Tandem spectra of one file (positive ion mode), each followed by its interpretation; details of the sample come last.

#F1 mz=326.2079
326.208; 93 (precursor)
229.155; 97 (C11H21N2O3+ (loss of C5H7NO))
213.124; 326 (C10H17N2O3+ (loss of C6H11NO))
211.144; 318 (C11H19N2O2+ (loss of C5H9NO2))
183.149; 602 (C10H19N2O+ (loss of C6H9NO3))
116.071; 209 (C5H10NO2+)
110.071; 42 (C5H8N3+)
86.097; 159 (C5H12N+)
70.065; 1000 (C4H8N+)
Result: Tentatively Ile-Pro-Pro, CCC(C)C(N)C(=O)N1CCCC1C(=O)N1CCCC1C(=O)O or a related isomer (C16H27N3O4, [M+H]+). Class: Polypeptides. Estimated probability 0.56. Eluted at 1.7 min.
Candidates for C16H27N3O4 [M+H]+, with the chance of each: Ile-Pro-Pro, CCC(C)C(N)C(=O)N1CCCC1C(=O)N1CCCC1C(=O)O 0.56; Leu-Pro-Pro, CC(C)CC(N)C(=O)N1CCCC1C(=O)N1CCCC1C(=O)O 0.13; something else 0.31

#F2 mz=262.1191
262.119; 91 (precursor)
216.113; 208 (C12H14N3O+ (loss of CH2O2))
205.097; 284 (C11H13N2O2+ (loss of C2H3NO))
188.071; 1000 (C11H10NO2+ (loss of C2H6N2O))
187.087; 82 (C11H11N2O+ (loss of C2H5NO2))
159.092; 102 (C10H11N2+ (loss of C3H5NO3))
146.060; 187 (C9H8NO+ (loss of C4H8N2O2))
132.081; 331 (C9H10N+ (loss of C4H6N2O3))
130.065; 180 (C9H8N+ (loss of C4H8N2O3))
85.040; 148 (C3H5N2O+ (loss of C10H11NO2))
Result: Tentatively Glycyl-tryptophan, NCC(=O)NC(Cc1c[nH]c2ccccc12)C(=O)O or a related isomer (C13H15N3O3, [M+H]+). Class: Carboxylic acids and derivatives. Estimated probability 0.68. Eluted at 1.7 min.
Candidates for C13H15N3O3 [M+H]+, with the chance of each: Glycyl-tryptophan, NCC(=O)NC(Cc1c[nH]c2ccccc12)C(=O)O 0.68; something else 0.32

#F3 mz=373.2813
373.283; 228 (precursor)
199.181; 83 (C11H23N2O+ (loss of C7H14N2O3))
197.165; 70 (C11H21N2O+ (loss of C7H16N2O3))
161.092; 83 (C6H13N2O3+)
144.065; 91 (C6H10NO3+)
129.102; 1000 (C6H13N2O+)
86.097; 516 (C5H12N+)
84.081; 779 (C5H10N+)
72.081; 114 (C4H10N+)
70.065; 132 (C4H8N+)
Result: Tentatively Lys-Ile-Leu, CCC(C)C(NC(=O)C(N)CCCCN)C(=O)NC(CC(C)C)C(=O)O or a related isomer (C18H36N4O4, [M+H]+). Estimated probability 0.52. Eluted at 1.7 min.

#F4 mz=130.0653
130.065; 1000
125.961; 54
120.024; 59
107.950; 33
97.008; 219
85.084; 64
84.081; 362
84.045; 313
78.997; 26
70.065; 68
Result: Ion formula probably C9H8N+. This scan alone may not settle the call. Eluted at 1.7 min.

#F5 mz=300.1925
300.192; 120 (precursor)
211.144; 99 (C11H19N2O2+ (loss of C3H7NO2))
187.108; 769 (C8H15N2O3+ (loss of C6H11NO))
185.128; 115 (C9H17N2O2+ (loss of C5H9NO2))
157.133; 297 (C8H17N2O+ (loss of C6H9NO3))
116.071; 825 (C5H10NO2+ (loss of C9H16N2O2))
86.097; 704 (C5H12N+)
84.081; 110 (C5H10N+)
72.081; 105 (C4H10N+)
70.065; 1000 (C4H8N+)
Result: Likely formula C14H25N3O4 ([M+H]+, ion C14H26N3O4+). Estimated probability 0.96. Eluted at 1.7 min.
Candidates for C14H25N3O4 [M+H]+, with the chance of each: Ile-Pro-Ala, CCC(C)C(N)C(=O)N1CCCC1C(=O)NC(C)C(=O)O 0.16; Leu-Pro-Ala, CC(C)CC(N)C(=O)N1CCCC1C(=O)NC(C)C(=O)O 0.11; something else 0.73

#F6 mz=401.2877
401.287; 1000 (precursor)
288.204; 211 (C12H26N5O3+ (loss of C6H11NO))
271.177; 176 (C12H23N4O3+ (loss of C6H14N2O))
225.172; 383 (C11H21N4O+ (loss of C7H16N2O3))
183.150; 159 (C10H19N2O+)
116.071; 141 (C5H10NO2+)
112.087; 188 (C5H10N3+)
110.071; 181 (C5H8N3+)
86.096; 358 (C5H12N+)
70.065; 703 (C4H8N+)
Result: Tentatively Arg-Ile-Ile, CCC(C)C(NC(=O)C(NC(=O)C(N)CCCN=C(N)N)C(C)CC)C(=O)O or a related isomer (C18H36N6O4, [M+H]+). Estimated probability 0.52. Eluted at 1.7 min.
Candidates for C18H36N6O4 [M+H]+, with the chance of each: Arg-Ile-Ile, CCC(C)C(NC(=O)C(NC(=O)C(N)CCCN=C(N)N)C(C)CC)C(=O)O 0.07; Arg-Leu-Leu, CC(C)CC(NC(=O)C(CC(C)C)NC(=O)C(N)CCCN=C(N)N)C(=O)O 0.05; Arg-Leu-Ile, CCC(C)C(NC(=O)C(CC(C)C)NC(=O)C(N)CCCN=C(N)N)C(=O)O 0.04; something else 0.84

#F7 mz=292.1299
292.129; 131 (precursor)
246.122; 99
205.097; 407 (C11H13N2O2+ (loss of C3H5NO2))
188.071; 1000 (C11H10NO2+ (loss of C3H8N2O2))
146.060; 141 (C9H8NO+ (loss of C5H10N2O3))
132.081; 101 (C9H10N+ (loss of C5H8N2O4))
130.065; 103 (C9H8N+ (loss of C5H10N2O4))
115.050; 120 (C4H7N2O2+ (loss of C10H11NO2))
70.065; 67 (C4H8N+)
60.045; 177 (C2H6NO+)
Result: [M+H]+ of C14H17N3O4; probably NC(CO)C(=O)NC(Cc1c[nH]c2ccccc12)C(=O)O or a near isomer. Class: Carboxylic acids and derivatives. Estimated probability 0.73. Eluted at 1.7 min.
Candidates for C14H17N3O4 [M+H]+, with the chance of each: NC(CO)C(=O)NC(Cc1c[nH]c2ccccc12)C(=O)O 0.73; something else 0.27

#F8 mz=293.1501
293.152; 107 (precursor)
206.100; 52
196.097; 108 (C10H14NO3+ (loss of C5H7NO))
189.074; 94
136.076; 66 (C8H10NO+ (loss of C7H11NO3))
130.086; 64 (C6H12NO2+ (loss of C9H9NO2))
110.071; 48
86.097; 92 (C5H12N+)
84.081; 63 (C5H10N+)
70.065; 1000 (C4H8N+)
Result: Ion formula probably C15H21N2O4+. This scan alone may not settle the call. Estimated probability 0.73. Eluted at 1.8 min.

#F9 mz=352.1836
352.184; 1000 (precursor)
308.158; 640 (C13H23N3NaO4+ (loss of C2H4O))
251.136; 99 (C11H20N2NaO3+ (loss of C4H7NO2))
156.077; 245 (C6H10N3O2+ (loss of C9H17NaO3))
129.102; 95 (C6H13N2O+)
120.081; 103 (C8H10N+)
110.071; 200 (C5H8N3+)
86.096; 97 (C5H12N+)
84.081; 95 (C5H10N+)
70.065; 254 (C4H8N+)
Result: Ion formula probably C15H27N3NaO5+. Estimated probability 0.59. Eluted at 1.8 min.

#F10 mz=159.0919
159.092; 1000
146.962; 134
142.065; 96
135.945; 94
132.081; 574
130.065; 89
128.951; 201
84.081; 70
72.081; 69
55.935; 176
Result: Ion formula C10H11N2+; adduct and structure open. Eluted at 1.8 min.

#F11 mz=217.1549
188.070; 69
157.134; 134 (C8H17N2O+ (loss of C2H4O2))
146.118; 784 (C7H16NO2+ (loss of C3H5NO))
144.081; 1000
143.118; 77 (C7H15N2O+ (loss of C3H6O2))
116.070; 74 (C5H10NO2+ (loss of C5H11NO))
86.097; 795 (C5H12N+ (loss of C5H9NO3))
84.081; 201 (C5H10N+ (loss of C5H11NO3))
72.081; 396 (C4H10N+ (loss of C6H11NO3))
70.066; 201 (C4H8N+ (loss of C6H13NO3))
Result: Likely formula C10H20N2O3 ([M+H]+, ion C10H21N2O3+). Class: Carboxylic acids and derivatives. Estimated probability 0.95. Eluted at 1.8 min.

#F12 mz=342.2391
342.239; 1000 (precursor)
283.166; 120 (C14H23N2O4+ (loss of C3H9N))
197.128; 111 (C10H17N2O2+ (loss of C7H15NO2))
156.077; 107 (C6H10N3O2+ (loss of C11H22O2))
142.086; 134 (C7H12NO2+)
118.086; 201 (C5H12NO2+)
110.071; 289 (C5H8N3+)
86.097; 169 (C5H12N+)
72.081; 252 (C4H10N+)
70.065; 184 (C4H8N+)
Result: Ion formula probably C17H32N3O4+. This scan alone may not settle the call. Estimated probability 0.72. Eluted at 1.8 min.

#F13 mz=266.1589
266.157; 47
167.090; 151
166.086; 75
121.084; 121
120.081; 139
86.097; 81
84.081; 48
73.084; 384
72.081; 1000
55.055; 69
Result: Tentatively Valylphenylalanine, CC(C)C(N)C(=O)NC(Cc1ccccc1)C(=O)O or a related isomer (C14H20N2O3, [M+H]+). The selected precursor is its M+1 isotope peak. Estimated probability 0.52. Eluted at 1.8 min.

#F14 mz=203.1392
157.142; 49
146.118; 517 (C7H16NO2+ (loss of C2H3NO))
143.118; 404 (C7H15N2O+ (loss of C2H4O2))
129.139; 271 (C7H17N2+ (loss of C2H2O3))
120.081; 37
116.071; 34
112.112; 255 (C7H14N+ (loss of C2H5NO3))
86.097; 1000 (C5H12N+ (loss of C4H7NO3))
84.081; 82 (C5H10N+ (loss of C4H9NO3))
70.065; 80 (C4H8N+ (loss of C5H11NO3))
Result: Tentatively methyl (2S)-2-[(2-aminoacetyl)amino]-4-methylpentanoate, COC(=O)C(CC(C)C)NC(=O)CN or a related isomer (C9H18N2O3, [M+H]+). Class: Carboxylic acids and derivatives. Estimated probability 0.63. Eluted at 1.8 min.
Candidates for C9H18N2O3 [M+H]+, with the chance of each: methyl (2S)-2-[(2-aminoacetyl)amino]-4-methylpentanoate, COC(=O)C(CC(C)C)NC(=O)CN 0.63; methyl (2S,3S)-2-[(2-aminoacetyl)amino]-3-methylpentanoate, CCC(C)C(NC(=O)CN)C(=O)OC 0.03; something else 0.34

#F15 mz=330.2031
330.202; 156 (precursor)
229.155; 421 (C11H21N2O3+ (loss of C4H7NO2))
217.118; 251 (C9H17N2O4+ (loss of C6H11NO))
199.108; 127 (C9H15N2O3+ (loss of C6H13NO2))
187.144; 135 (C9H19N2O2+ (loss of C6H9NO3))
171.113; 188 (C8H15N2O2+ (loss of C7H13NO3))
116.071; 146 (C5H10NO2+)
86.096; 186 (C5H12N+)
84.081; 106 (C5H10N+)
70.065; 1000 (C4H8N+)
Result: Likely formula C15H27N3O5 ([M+H]+, ion C15H28N3O5+). Class: Carboxylic acids and derivatives. Estimated probability 0.97. Eluted at 1.8 min.
Candidates for C15H27N3O5 [M+H]+, with the chance of each: Thr-Pro-Ile, CCC(C)C(NC(=O)C1CCCN1C(=O)C(N)C(C)O)C(=O)O 0.27; Thr-Pro-Leu, CC(C)CC(NC(=O)C1CCCN1C(=O)C(N)C(C)O)C(=O)O 0.15; something else 0.58

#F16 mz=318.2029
201.123; 143 (C9H17N2O3+ (loss of C5H11NO2))
187.144; 127 (C9H19N2O2+ (loss of C5H9NO3))
187.107; 111 (C8H15N2O3+ (loss of C6H13NO2))
173.129; 1000 (C8H17N2O2+ (loss of C6H11NO3))
159.113; 667 (C7H15N2O2+ (loss of C7H13NO3))
87.055; 116 (C3H7N2O+)
86.097; 498 (C5H12N+)
72.081; 246 (C4H10N+)
70.065; 113 (C4H8N+)
60.045; 134 (C2H6NO+)
Result: Tentatively Ser-Val-Leu, CC(C)CC(NC(=O)C(NC(=O)C(N)CO)C(C)C)C(=O)O or a related isomer (C14H27N3O5, [M+H]+). Class: Carboxylic acids and derivatives. Estimated probability 0.52. Eluted at 1.8 min.
Candidates for C14H27N3O5 [M+H]+, with the chance of each: Ser-Val-Ile, CCC(C)C(NC(=O)C(NC(=O)C(N)CO)C(C)C)C(=O)O 0.20; Ser-Val-Leu, CC(C)CC(NC(=O)C(NC(=O)C(N)CO)C(C)C)C(=O)O 0.15; Ser-Leu-Val, CC(C)CC(NC(=O)C(N)CO)C(=O)NC(C(=O)O)C(C)C 0.07; something else 0.58

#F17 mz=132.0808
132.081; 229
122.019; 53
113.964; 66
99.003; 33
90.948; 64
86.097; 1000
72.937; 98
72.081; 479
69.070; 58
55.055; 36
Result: Ion formula C9H10N+; adduct and structure open. Much of the strong signal is not assigned to this ion. Eluted at 1.9 min.

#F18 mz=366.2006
366.203; 349 (precursor)
233.165; 202 (C14H21N2O+ (loss of C4H7NO4))
219.150; 435 (C13H19N2O+ (loss of C5H9NO4))
156.077; 334 (C6H10N3O2+)
120.081; 1000 (C8H10N+)
110.071; 355 (C5H8N3+)
86.097; 369 (C5H12N+)
84.081; 145 (C5H10N+)
72.081; 296 (C4H10N+)
70.065; 199 (C4H8N+)
Result: Tentatively Ser-Leu-Phe, CC(C)CC(NC(=O)C(N)CO)C(=O)NC(Cc1ccccc1)C(=O)O or a related isomer (C18H27N3O5, [M+H]+). Class: Polypeptides. Estimated probability 0.52. Eluted at 1.9 min.

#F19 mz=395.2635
395.264; 1000 (precursor)
282.178; 308 (C12H25N3NaO3+ (loss of C6H11NO))
151.084; 138 (C6H12N2NaO+)
136.076; 97 (C8H10NO+)
129.102; 122 (C6H13N2O+)
110.071; 125 (C5H8N3+)
86.096; 164 (C5H12N+)
84.081; 134 (C5H10N+)
72.081; 89 (C4H10N+)
70.065; 178 (C4H8N+)
Result: Ion formula probably C18H36N4NaO4+. This ion alone may not settle the call. Estimated probability 0.51. Eluted at 1.9 min.

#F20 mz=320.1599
285.087; 117
274.119; 161 (C14H16N3O3+ (loss of C2H6O))
205.097; 262 (C11H13N2O2+ (loss of C5H9NO2))
188.071; 1000 (C11H10NO2+ (loss of C5H12N2O2))
146.060; 161 (C9H8NO+ (loss of C7H14N2O3))
143.045; 162 (C5H7N2O3+ (loss of C11H15NO))
132.081; 110 (C9H10N+ (loss of C7H12N2O4))
130.065; 274 (C9H8N+ (loss of C7H14N2O4))
116.071; 100 (C5H10NO2+)
88.039; 140 (C3H6NO2+)
Result: Ion formula probably C16H22N3O4+. Estimated probability 0.59. Eluted at 1.9 min.
Candidates for C16H21N3O4 [M+H]+, with the chance of each: Pro-Gly-Phe, O=C(CNC(=O)C1CCCN1)NC(Cc1ccccc1)C(=O)O 0.13; something else 0.87

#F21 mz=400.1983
400.195; 128 (precursor)
285.134; 556 (C15H17N4O2+ (loss of C5H9NO2))
257.140; 568 (C14H17N4O+ (loss of C6H9NO3))
212.119; 241 (C13H14N3+ (loss of C7H12N2O4))
120.081; 131 (C8H10N+)
116.071; 171 (C5H10NO2+)
110.071; 1000 (C5H8N3+)
86.097; 146 (C5H12N+)
84.081; 164 (C5H10N+)
70.065; 238 (C4H8N+)
Result: Tentatively NC(Cc1cnc[nH]1)C(=O)NC(Cc1ccccc1)C(=O)N1CCCC1C(=O)O or a related isomer (C20H25N5O4, [M+H]+). Class: Carboxylic acids and derivatives. Estimated probability 0.52. Eluted at 1.9 min.
Candidates for C20H25N5O4 [M+H]+, with the chance of each: NC(Cc1cnc[nH]1)C(=O)NC(Cc1ccccc1)C(=O)N1CCCC1C(=O)O 0.41; something else 0.59

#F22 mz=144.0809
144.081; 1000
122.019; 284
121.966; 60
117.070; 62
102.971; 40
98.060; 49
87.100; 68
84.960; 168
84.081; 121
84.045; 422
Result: Ion formula C10H10N+; adduct and structure open. Possibly formed in the source. Eluted at 1.9 min.

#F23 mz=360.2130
215.139; 189 (C10H19N2O3+ (loss of C6H11NO3))
201.123; 334 (C9H17N2O3+ (loss of C7H13NO3))
197.128; 164 (C10H17N2O2+ (loss of C6H13NO4))
185.165; 231 (C10H21N2O+ (loss of C6H9NO5))
183.113; 415 (C9H15N2O2+ (loss of C7H15NO4))
132.102; 428 (C6H14NO2+)
118.086; 198 (C5H12NO2+)
86.097; 1000 (C5H12N+)
72.081; 497 (C4H10N+)
70.065; 323 (C4H8N+)
Result: Tentatively Glu-Val-Ile, CCC(C)C(NC(=O)C(NC(=O)C(N)CCC(=O)O)C(C)C)C(=O)O or a related isomer (C16H29N3O6, [M+H]+). Estimated probability 0.52. Eluted at 1.9 min.
Candidates for C16H29N3O6 [M+H]+, with the chance of each: Glu-Val-Ile, CCC(C)C(NC(=O)C(NC(=O)C(N)CCC(=O)O)C(C)C)C(=O)O 0.25; Glu-Val-Leu, CC(C)CC(NC(=O)C(NC(=O)C(N)CCC(=O)O)C(C)C)C(=O)O 0.13; something else 0.62

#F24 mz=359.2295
341.219; 221 (C16H29N4O4+ (loss of H2O))
183.113; 464 (C9H15N2O2+ (loss of C7H16N2O3))
182.129; 526 (C9H16N3O+ (loss of C7H15NO4))
132.102; 465 (C6H14NO2+)
129.102; 298 (C6H13N2O+)
86.097; 1000 (C5H12N+)
84.081; 266 (C5H10N+)
83.060; 216 (C4H7N2+)
72.081; 442 (C4H10N+)
70.065; 198 (C4H8N+)
Result: Tentatively Gln-Val-Leu, CC(C)CC(NC(=O)C(NC(=O)C(N)CCC(N)=O)C(C)C)C(=O)O or a related isomer (C16H30N4O5, [M+H]+). Estimated probability 0.51. Eluted at 1.9 min.
Candidates for C16H30N4O5 [M+H]+, with the chance of each: Gln-Val-Leu, CC(C)CC(NC(=O)C(NC(=O)C(N)CCC(N)=O)C(C)C)C(=O)O 0.33; Gln-Val-Ile, CCC(C)C(NC(=O)C(NC(=O)C(N)CCC(N)=O)C(C)C)C(=O)O 0.12; something else 0.55

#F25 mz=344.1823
201.123; 455 (C9H17N2O3+ (loss of C6H9NO3))
173.129; 82 (C8H17N2O2+ (loss of C7H9NO4))
170.060; 62 (C11H8NO+ (loss of C4H18N2O5))
156.102; 58 (C8H14NO2+ (loss of C7H12N2O4))
116.071; 1000 (C5H10NO2+)
110.072; 82 (C5H8N3+)
86.096; 335 (C5H12N+)
84.081; 160 (C5H10N+)
72.081; 94 (C4H10N+)
70.065; 345 (C4H8N+)
Result: Tentatively Asp-Ile-Pro, CCC(C)C(NC(=O)C(N)CC(=O)O)C(=O)N1CCCC1C(=O)O or a related isomer (C15H25N3O6, [M+H]+). Class: Carboxylic acids and derivatives. Estimated probability 0.56. Eluted at 2.0 min.
Candidates for C15H25N3O6 [M+H]+, with the chance of each: Asp-Ile-Pro, CCC(C)C(NC(=O)C(N)CC(=O)O)C(=O)N1CCCC1C(=O)O 0.56; Asp-Leu-Pro, CC(C)CC(NC(=O)C(N)CC(=O)O)C(=O)N1CCCC1C(=O)O 0.05; something else 0.39

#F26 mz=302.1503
302.150; 154 (precursor)
205.097; 72 (C11H13N2O2+ (loss of C5H7NO))
188.071; 106 (C11H10NO2+ (loss of C5H10N2O))
157.134; 39
143.118; 31
86.097; 48 (C5H12N+)
70.065; 1000 (C4H8N+)
Result: [M+H]+ of C16H19N3O3; probably prolyltryptophan, O=C(O)C(Cc1c[nH]c2ccccc12)NC(=O)C1CCCN1 or a near isomer. Class: Carboxylic acids and derivatives. Estimated probability 0.70. Eluted at 2.0 min.
Candidates for C16H19N3O3 [M+H]+, with the chance of each: prolyltryptophan, O=C(O)C(Cc1c[nH]c2ccccc12)NC(=O)C1CCCN1 0.70; something else 0.30

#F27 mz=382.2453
382.245; 122 (precursor)
251.150; 357 (C12H19N4O2+ (loss of C6H13NO2))
223.156; 403 (C11H19N4O+ (loss of C7H13NO3))
206.128; 47 (C11H16N3O+ (loss of C7H16N2O3))
178.134; 148 (C10H16N3+)
173.128; 136 (C8H17N2O2+)
156.077; 152 (C6H10N3O2+)
138.066; 82 (C6H8N3O+)
110.071; 1000 (C5H8N3+)
86.097; 191 (C5H12N+)
Result: Tentatively CCC(C)C(N)C(=O)NC(Cc1cnc[nH]1)C(=O)NC(CC(C)C)C(=O)O or a related isomer (C18H31N5O4, [M+H]+). Estimated probability 0.52. Eluted at 2.0 min.
Candidates for C18H31N5O4 [M+H]+, with the chance of each: CC(C)CC(N)C(=O)NC(Cc1cnc[nH]1)C(=O)NC(CC(C)C)C(=O)O 0.15; CCC(C)C(NC(=O)C(Cc1cnc[nH]1)NC(=O)C(N)CC(C)C)C(=O)O 0.09; CCC(C)C(N)C(=O)NC(Cc1cnc[nH]1)C(=O)NC(CC(C)C)C(=O)O 0.05; CCC(C)C(N)C(=O)NC(Cc1cnc[nH]1)C(=O)NC(C(=O)O)C(C)CC 0.04; something else 0.67

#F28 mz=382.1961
382.196; 110 (precursor)
251.150; 391
223.156; 453
206.129; 40
178.134; 160 (C10H16N3+)
173.128; 111 (C8H17N2O2+)
156.077; 123 (C6H10N3O2+)
138.066; 61 (C6H8N3O+)
110.071; 1000 (C5H8N3+)
86.097; 171 (C5H12N+)
Result: Ion formula probably C18H28N3O6+. This scan alone may not settle the call. Estimated probability 0.74. Eluted at 2.0 min.
Candidates for C18H27N3O6 [M+H]+, with the chance of each: Tyr-Thr-Val, CC(C)C(NC(=O)C(NC(=O)C(N)Cc1ccc(O)cc1)C(C)O)C(=O)O 0.29; Thr-Tyr-Val, CC(C)C(NC(=O)C(Cc1ccc(O)cc1)NC(=O)C(N)C(C)O)C(=O)O 0.03; something else 0.68

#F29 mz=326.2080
326.208; 106 (precursor)
229.155; 51 (C11H21N2O3+ (loss of C5H7NO))
211.144; 284 (C11H19N2O2+ (loss of C5H9NO2))
183.149; 725 (C10H19N2O+ (loss of C6H9NO3))
156.077; 50 (C6H10N3O2+ (loss of C10H18O2))
116.071; 230 (C5H10NO2+)
110.071; 108 (C5H8N3+)
86.097; 156 (C5H12N+)
84.081; 55 (C5H10N+)
70.065; 1000 (C4H8N+)
Result: Tentatively Pro-Ile-Pro, CCC(C)C(NC(=O)C1CCCN1)C(=O)N1CCCC1C(=O)O or a related isomer (C16H27N3O4, [M+H]+). Estimated probability 0.50. Eluted at 2.1 min.
Candidates for C16H27N3O4 [M+H]+, with the chance of each: Pro-Ile-Pro, CCC(C)C(NC(=O)C1CCCN1)C(=O)N1CCCC1C(=O)O 0.39; Pro-Leu-Pro, CC(C)CC(NC(=O)C1CCCN1)C(=O)N1CCCC1C(=O)O 0.07; Ile-Pro-Pro, CCC(C)C(N)C(=O)N1CCCC1C(=O)N1CCCC1C(=O)O 0.04; something else 0.50

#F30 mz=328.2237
213.160; 100 (C11H21N2O2+ (loss of C5H9NO2))
185.165; 290 (C10H21N2O+ (loss of C6H9NO3))
136.076; 87 (C8H10NO+ (loss of C8H20N2O3))
120.081; 1000 (C8H10N+)
116.071; 561 (C5H10NO2+)
110.071; 64 (C5H8N3+)
86.097; 667 (C5H12N+)
84.081; 77 (C5H10N+)
72.081; 338 (C4H10N+)
70.065; 237 (C4H8N+)
Result: Tentatively Leu-Val-Pro, CC(C)CC(N)C(=O)NC(C(=O)N1CCCC1C(=O)O)C(C)C or a related isomer (C16H29N3O4, [M+H]+). Class: Carboxylic acids and derivatives. Estimated probability 0.52. Eluted at 2.1 min.
Candidates for C16H29N3O4 [M+H]+, with the chance of each: Val-Ile-Pro, CCC(C)C(NC(=O)C(N)C(C)C)C(=O)N1CCCC1C(=O)O 0.15; Val-Leu-Pro, CC(C)CC(NC(=O)C(N)C(C)C)C(=O)N1CCCC1C(=O)O 0.14; Leu-Val-Pro, CC(C)CC(N)C(=O)NC(C(=O)N1CCCC1C(=O)O)C(C)C 0.08; Ile-Val-Pro, CCC(C)C(N)C(=O)NC(C(=O)N1CCCC1C(=O)O)C(C)C 0.05; something else 0.58

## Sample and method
Source given for the study: environmental samples
Mass spectrometer: Q Exactive
Sample: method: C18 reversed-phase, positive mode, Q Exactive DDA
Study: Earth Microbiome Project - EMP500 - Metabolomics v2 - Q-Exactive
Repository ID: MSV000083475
